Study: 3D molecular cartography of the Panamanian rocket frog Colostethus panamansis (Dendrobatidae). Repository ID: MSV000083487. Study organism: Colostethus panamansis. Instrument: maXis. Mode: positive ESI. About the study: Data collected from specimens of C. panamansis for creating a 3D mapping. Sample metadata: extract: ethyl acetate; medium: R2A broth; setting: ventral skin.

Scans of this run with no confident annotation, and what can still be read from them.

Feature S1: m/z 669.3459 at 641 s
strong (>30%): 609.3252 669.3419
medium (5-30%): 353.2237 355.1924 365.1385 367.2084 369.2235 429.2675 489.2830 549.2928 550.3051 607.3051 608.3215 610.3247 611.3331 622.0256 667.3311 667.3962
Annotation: Neutral losses: C2H4O2 to 609.3252, C6H12O6 to 489.2830.

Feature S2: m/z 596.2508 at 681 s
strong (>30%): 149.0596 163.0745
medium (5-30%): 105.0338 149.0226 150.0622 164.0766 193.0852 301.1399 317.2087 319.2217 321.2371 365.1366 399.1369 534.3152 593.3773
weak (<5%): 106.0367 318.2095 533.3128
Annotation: Ion C32H38NO10+, likely [M+NH4]+ of C32H34O10; structure open.
Peak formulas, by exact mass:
  105.0338: C7H5O+
  149.0226: C8H5O3+
  149.0596: C9H9O2+
  163.0745: C10H11O2+
  193.0852: C11H13O3+
  301.1399: C18H21O4+
  317.2087: C20H29O3+
  365.1366: C22H21O5+

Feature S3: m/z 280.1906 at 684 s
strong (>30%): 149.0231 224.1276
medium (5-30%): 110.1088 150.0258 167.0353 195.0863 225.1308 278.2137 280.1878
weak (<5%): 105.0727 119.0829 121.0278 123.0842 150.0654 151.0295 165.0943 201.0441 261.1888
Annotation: Tentative composition C16H26NO3+. This scan alone may not settle the call.
Peak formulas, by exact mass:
  121.0278: C7H5O2+
  149.0231: C8H5O3+
  224.1276: C12H18NO3+
  280.1878: precursor

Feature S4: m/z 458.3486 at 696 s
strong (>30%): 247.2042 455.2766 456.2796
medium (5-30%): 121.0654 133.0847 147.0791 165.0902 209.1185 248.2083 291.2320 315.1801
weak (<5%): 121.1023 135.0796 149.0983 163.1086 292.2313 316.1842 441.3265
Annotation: Ion C25H48NO6+, likely [M+NH4]+ of C25H44O6; structure open. Much of the strong signal is not assigned to this ion.

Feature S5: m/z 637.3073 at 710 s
strong (>30%): 337.0254 393.0838 525.1779 581.2448 582.2479 635.4082
medium (5-30%): 147.1173 337.1037 338.0306 459.3060 469.1192 517.3830 526.1897 575.3928 577.3967 583.2515 634.4264 637.3076
Annotation: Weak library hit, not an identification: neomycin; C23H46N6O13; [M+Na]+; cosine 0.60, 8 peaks. Neutral losses: C4H8 to 581.2448.

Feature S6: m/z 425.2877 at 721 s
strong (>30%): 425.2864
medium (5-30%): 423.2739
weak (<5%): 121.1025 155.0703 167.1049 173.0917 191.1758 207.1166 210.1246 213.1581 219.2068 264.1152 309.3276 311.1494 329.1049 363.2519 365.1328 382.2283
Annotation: Small ions: 121.1025 C9H13+.

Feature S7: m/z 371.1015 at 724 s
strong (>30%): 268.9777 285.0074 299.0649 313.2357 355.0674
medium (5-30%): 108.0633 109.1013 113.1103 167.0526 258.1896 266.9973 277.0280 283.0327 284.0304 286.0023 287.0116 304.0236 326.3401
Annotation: Reads as siloxane background ion. This scan alone may not settle the call.

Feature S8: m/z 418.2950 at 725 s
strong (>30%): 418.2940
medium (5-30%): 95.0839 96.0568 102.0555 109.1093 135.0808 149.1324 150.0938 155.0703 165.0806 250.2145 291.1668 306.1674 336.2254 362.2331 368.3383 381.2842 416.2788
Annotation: Neutral losses: C4H8 to 362.2331. Small ions: 102.0555 C4H8NO2+.

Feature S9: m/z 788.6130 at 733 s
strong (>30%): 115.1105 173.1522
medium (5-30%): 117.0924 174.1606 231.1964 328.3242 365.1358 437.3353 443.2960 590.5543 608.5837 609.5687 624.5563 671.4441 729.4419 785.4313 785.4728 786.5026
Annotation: Small ions: 174.1606 C8H20N3O+.

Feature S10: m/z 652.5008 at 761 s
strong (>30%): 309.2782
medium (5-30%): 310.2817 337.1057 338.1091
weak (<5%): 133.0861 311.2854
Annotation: Tentatively CCCCCCCCC=CCCCCCCCC(=O)OCCOCCOCCOCCOCCOCCOCCOCCO or a related isomer (C34H66O10, [M+NH4]+).
Structure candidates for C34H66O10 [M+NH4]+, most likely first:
  CCCCCCCCC=CCCCCCCCC(=O)OCCOCCOCCOCCOCCOCCOCCOCCO: 0.59
  other: 0.41
Peak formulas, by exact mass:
  309.2782: C20H37O2+

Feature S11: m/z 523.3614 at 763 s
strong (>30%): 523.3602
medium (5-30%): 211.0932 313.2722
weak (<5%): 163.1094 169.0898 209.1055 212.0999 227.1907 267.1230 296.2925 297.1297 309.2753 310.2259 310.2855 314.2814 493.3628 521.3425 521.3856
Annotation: Tentative composition C28H52NaO7+.
Peak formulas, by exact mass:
  163.1094: C9H16NaO+
  211.0932: C9H16NaO4+
  297.1297: C13H22NaO6+
  313.2722: C19H37O3+
  523.3602: precursor

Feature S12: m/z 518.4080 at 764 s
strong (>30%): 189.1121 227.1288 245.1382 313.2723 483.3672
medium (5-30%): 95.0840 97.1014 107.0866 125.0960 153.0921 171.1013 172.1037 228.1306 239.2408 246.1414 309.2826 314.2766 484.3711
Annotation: Tentative composition C28H56NO7+.
Peak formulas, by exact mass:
  95.0840: C7H11+
  97.1014: C7H13+
  107.0866: C8H11+
  125.0960: C8H13O+
  153.0921: C9H13O2+
  171.1013: C9H15O3+
  189.1121: C9H17O4+
  227.1288: C12H19O4+
  245.1382: C12H21O5+
  313.2723: C19H37O3+
  483.3672: C28H51O6+

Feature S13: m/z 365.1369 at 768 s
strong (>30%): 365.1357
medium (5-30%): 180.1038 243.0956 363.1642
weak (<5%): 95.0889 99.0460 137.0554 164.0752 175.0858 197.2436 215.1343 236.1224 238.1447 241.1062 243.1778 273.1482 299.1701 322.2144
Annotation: Small ions: 99.0460 C5H7O2+.

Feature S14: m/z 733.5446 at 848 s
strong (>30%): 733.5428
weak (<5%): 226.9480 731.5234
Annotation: Tentative composition C38H78NaO11+. This ion alone may not settle the call.

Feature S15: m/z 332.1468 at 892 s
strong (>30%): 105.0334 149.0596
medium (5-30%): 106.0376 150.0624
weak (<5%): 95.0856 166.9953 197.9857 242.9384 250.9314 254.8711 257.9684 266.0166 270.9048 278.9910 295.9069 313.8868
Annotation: Tentative composition C18H22NO5+. This ion alone may not settle the call.
Peak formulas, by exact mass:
  105.0334: C7H5O+
  149.0596: C9H9O2+

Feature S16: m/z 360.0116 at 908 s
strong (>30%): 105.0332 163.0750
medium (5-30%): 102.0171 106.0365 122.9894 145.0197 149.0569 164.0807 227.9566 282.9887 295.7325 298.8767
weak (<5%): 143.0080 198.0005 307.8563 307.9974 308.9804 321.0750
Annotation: Formula candidates: C15H10N3O4S2+ (score 0.17, explains 77%). Small ions: 102.0171 C3H4NO3+.

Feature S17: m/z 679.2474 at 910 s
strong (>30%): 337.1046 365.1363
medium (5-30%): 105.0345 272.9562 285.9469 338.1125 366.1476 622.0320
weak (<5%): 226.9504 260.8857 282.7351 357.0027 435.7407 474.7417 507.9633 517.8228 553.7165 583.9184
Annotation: Formula candidates: C29H43O18+ (score 0.22, explains 57%).

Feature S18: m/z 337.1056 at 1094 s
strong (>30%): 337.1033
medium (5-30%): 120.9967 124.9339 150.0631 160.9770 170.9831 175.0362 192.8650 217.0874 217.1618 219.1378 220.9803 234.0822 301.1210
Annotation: Tentative composition C18H18NaO5+. This ion alone may not settle the call.

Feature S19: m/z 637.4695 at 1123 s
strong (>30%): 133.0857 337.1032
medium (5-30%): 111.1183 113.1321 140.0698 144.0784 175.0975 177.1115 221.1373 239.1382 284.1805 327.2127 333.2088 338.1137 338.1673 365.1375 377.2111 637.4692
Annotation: Small ions: 113.1321 C8H17+, 111.1183 C8H15+.

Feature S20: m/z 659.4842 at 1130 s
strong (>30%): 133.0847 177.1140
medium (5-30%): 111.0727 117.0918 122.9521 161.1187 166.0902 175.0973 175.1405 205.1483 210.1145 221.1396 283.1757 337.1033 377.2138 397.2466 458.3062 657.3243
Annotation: No confident match or formula.

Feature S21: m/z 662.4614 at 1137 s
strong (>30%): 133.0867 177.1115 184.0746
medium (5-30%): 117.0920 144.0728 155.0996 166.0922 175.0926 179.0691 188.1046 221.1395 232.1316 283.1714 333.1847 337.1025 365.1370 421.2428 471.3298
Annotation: No confident match or formula.

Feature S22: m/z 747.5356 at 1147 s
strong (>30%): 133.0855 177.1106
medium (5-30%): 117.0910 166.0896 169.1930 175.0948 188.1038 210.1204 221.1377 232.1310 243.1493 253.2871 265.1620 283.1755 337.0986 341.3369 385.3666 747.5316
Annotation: Unknown.

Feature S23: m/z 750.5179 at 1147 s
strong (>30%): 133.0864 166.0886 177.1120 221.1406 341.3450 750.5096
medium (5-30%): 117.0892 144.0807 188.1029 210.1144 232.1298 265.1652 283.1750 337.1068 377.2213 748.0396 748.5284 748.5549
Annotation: Formula candidates: C42H72NO10+ (score 0.17, explains 81%).

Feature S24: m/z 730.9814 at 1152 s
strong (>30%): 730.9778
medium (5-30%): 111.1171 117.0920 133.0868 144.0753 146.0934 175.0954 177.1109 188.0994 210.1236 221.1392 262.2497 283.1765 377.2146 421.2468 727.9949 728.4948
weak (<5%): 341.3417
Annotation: Small ions: 111.1171 C8H15+.

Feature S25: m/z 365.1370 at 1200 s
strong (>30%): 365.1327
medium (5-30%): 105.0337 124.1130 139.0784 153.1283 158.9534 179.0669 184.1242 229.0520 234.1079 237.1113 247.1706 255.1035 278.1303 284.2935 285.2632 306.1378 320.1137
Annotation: Neutral losses: CH3NO to 320.1137. Small ions: 124.1130 C8H14N+.

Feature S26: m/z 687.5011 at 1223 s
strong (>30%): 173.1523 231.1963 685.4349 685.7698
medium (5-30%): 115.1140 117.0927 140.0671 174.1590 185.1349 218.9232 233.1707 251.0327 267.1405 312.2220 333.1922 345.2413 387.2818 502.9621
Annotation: Small ions: 174.1590 C8H20N3O+, 117.0927 C6H13O2+.

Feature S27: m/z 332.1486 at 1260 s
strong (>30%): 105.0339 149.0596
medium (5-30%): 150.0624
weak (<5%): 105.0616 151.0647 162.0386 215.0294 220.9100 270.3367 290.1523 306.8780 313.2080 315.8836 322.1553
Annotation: Tentative composition C18H22NO5+. This ion alone may not settle the call.
Peak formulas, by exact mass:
  105.0339: C7H5O+
  149.0596: C9H9O2+
